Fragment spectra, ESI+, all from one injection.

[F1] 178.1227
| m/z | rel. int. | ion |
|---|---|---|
| 55.0183 | 6 |  |
| 55.9350 | 6 |  |
| 58.0657 | 188 | C3H8N+ |
| 59.0497 | 16 |  |
| 59.0735 | 18 |  |
| 73.0288 | 59 |  |
| 88.0216 | 20 |  |
| 91.0543 | 104 | C7H7+ (loss of C4H9NO) |
| 105.0336 | 78 | C7H5O+ (loss of C4H11N) |
| 105.0700 | 7 |  |
| 118.0858 | 6 |  |
| 119.0493 | 436 | C8H7O+ (loss of C3H9N) |
| 120.0528 | 37 |  |
| 121.0650 | 6 |  |
| 128.9509 | 44 |  |
| 133.0650 | 8 |  |
| 133.1015 | 15 |  |
| 135.0798 | 5 |  |
| 135.9451 | 15 |  |
| 137.0961 | 5 |  |
| 146.9610 | 13 |  |
| 147.0441 | 22 |  |
| 153.9555 | 5 |  |
| 155.9745 | 27 |  |
| 161.0597 | 16 |  |
| 161.0959 | 6 |  |
| 172.9531 | 5 |  |
| 178.1228 | 999 | precursor |
-> Likely formula C11H16NO ([M]+, ion C11H16NO+). Confidence 0.84. tR 2.4 min.
Chance of each structure for C11H16NO [M]+: trimethyl(phenacyl)azanium, C[N+](C)(C)CC(=O)c1ccccc1 (0.52); not listed (0.48)

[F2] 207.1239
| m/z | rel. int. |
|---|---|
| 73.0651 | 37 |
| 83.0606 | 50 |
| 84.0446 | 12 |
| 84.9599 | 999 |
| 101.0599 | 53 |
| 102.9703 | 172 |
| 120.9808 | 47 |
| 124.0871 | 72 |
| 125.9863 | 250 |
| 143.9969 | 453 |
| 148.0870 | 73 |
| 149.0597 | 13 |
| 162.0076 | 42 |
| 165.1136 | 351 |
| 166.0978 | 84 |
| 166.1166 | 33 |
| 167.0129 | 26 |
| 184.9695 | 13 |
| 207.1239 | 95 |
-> Best ion formula, uncertain: C10H15N4O+. The call may need more than this one scan. Some main peaks are unassigned, so the spectrum may be mixed. tR 2.4 min.

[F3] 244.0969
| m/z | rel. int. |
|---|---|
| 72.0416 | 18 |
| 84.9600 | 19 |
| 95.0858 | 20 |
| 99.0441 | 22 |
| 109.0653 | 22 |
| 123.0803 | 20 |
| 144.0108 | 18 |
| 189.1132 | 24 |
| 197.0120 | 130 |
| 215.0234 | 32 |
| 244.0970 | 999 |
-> Best ion formula, uncertain: C14H14NO3+. Another ion of the same compound would help confirm this. tR 2.4 min.

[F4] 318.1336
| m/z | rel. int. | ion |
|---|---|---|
| 74.0967 | 29 |  |
| 103.9272 | 11 |  |
| 149.0598 | 17 |  |
| 150.0633 | 29 |  |
| 151.0651 | 28 |  |
| 157.0281 | 12 |  |
| 163.0995 | 102 | C10H13NO+• |
| 200.1071 | 62 | C13H14NO+ |
| 228.1017 | 63 | C14H14NO2+ (loss of C3H6O3) |
| 244.0968 | 53 | C14H14NO3+ (loss of C3H6O2) |
| 272.0916 | 664 | C15H14NO4+ (loss of C2H6O) |
| 273.0950 | 114 |  |
| 290.1021 | 999 | C15H16NO5+ (loss of C2H4) |
| 291.1050 | 153 |  |
| 308.3108 | 15 |  |
| 318.1333 | 544 | precursor |
-> Likely formula C17H19NO5 ([M+H]+, ion C17H20NO5+). Confidence 0.88. tR 2.4 min.

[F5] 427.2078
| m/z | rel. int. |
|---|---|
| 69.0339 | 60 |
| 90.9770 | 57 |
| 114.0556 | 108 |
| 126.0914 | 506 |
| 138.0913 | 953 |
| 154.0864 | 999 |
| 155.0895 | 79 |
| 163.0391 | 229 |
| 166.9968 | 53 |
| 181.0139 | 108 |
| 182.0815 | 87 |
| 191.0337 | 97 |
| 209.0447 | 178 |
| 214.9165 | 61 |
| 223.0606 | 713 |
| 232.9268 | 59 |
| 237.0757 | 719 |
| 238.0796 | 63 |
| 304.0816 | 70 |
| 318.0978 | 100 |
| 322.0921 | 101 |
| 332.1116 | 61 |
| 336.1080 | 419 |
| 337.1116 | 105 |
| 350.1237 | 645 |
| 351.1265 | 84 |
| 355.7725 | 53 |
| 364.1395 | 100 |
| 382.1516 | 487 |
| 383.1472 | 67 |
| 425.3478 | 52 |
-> Mass differences fit C2H7N to 382.1516. Fragments with one fitting formula: 114.0556 C5H8NO2+. No confident formula. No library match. tR 2.4 min.

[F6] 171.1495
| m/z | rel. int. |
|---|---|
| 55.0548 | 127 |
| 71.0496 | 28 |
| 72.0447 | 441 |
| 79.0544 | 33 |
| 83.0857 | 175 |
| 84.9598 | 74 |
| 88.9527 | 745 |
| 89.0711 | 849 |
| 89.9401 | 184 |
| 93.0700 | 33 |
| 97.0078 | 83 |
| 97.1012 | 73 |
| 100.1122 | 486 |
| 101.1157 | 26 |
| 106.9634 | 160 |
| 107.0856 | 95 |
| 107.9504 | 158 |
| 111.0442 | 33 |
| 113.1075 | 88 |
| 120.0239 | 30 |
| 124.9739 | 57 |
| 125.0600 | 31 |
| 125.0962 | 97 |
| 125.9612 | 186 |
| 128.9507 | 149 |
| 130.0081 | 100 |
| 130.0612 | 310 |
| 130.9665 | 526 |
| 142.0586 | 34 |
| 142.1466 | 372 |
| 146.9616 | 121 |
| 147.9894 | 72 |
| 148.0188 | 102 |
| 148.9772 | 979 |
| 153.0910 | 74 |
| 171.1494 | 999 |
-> Likely formula C9H18N2O ([M+H]+, ion C9H19N2O+). Some main peaks are unassigned, so the spectrum may be mixed. tR 2.4 min.

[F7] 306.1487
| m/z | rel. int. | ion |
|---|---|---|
| 58.0657 | 999 | C3H8N+ |
| 59.0691 | 26 |  |
| 84.0810 | 69 | C5H10N+ |
| 90.9769 | 77 |  |
| 107.9670 | 26 |  |
| 111.0441 | 20 |  |
| 145.1670 | 18 |  |
| 174.8770 | 16 |  |
| 202.0800 | 20 |  |
| 215.0866 | 20 |  |
| 217.1015 | 107 | C17H13+ (loss of C3H7NO2) |
| 306.1486 | 571 | precursor |
-> Best ion formula, uncertain: C20H20NO2+. Confidence 0.57. tR 2.4 min.

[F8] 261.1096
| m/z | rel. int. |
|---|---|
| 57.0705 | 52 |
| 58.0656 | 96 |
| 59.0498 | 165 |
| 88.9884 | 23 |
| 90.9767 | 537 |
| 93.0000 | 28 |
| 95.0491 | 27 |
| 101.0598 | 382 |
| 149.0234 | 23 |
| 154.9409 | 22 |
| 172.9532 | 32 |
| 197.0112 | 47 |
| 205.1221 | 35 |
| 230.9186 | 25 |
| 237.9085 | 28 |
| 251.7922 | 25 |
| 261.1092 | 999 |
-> Composition C13H18NaO4+; not identified further. Another ion of the same compound would help confirm this. tR 2.4 min.

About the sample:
Source: Homo sapiens
Acquired on: Q Exactive
Study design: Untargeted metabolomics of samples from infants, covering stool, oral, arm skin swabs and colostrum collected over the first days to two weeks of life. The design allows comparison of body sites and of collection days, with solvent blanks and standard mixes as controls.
This injection: extract: ethanol-water (9:1); run type: standard; method: C18 reverse phase, positive ESI, Q Exactive
Keywords: SEED, untargeted metabolomics, fecal
